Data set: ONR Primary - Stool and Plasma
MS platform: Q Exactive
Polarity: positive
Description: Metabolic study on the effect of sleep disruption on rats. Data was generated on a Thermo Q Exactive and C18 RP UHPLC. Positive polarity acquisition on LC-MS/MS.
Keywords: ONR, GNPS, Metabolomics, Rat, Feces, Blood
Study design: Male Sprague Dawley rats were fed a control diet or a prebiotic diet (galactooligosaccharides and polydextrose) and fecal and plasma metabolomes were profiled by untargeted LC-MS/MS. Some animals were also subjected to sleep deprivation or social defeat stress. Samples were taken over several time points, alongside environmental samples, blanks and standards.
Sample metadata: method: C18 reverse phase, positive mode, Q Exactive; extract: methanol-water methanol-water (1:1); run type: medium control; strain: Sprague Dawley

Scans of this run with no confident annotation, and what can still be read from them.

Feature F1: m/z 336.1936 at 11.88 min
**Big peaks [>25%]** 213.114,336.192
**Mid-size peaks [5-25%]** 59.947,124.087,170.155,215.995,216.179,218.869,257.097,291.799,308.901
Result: Ion formula probably C18H22N7+.

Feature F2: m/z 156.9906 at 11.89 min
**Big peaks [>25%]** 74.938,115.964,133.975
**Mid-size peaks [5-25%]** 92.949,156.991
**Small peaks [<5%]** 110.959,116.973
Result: Likely inorganic or metal-containing ion. Estimated probability 0.80.

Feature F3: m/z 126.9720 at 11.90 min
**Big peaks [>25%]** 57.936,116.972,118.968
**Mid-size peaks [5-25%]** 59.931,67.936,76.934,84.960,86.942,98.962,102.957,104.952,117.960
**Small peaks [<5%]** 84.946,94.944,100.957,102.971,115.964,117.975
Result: Likely inorganic or metal-containing ion. Estimated probability 0.80.
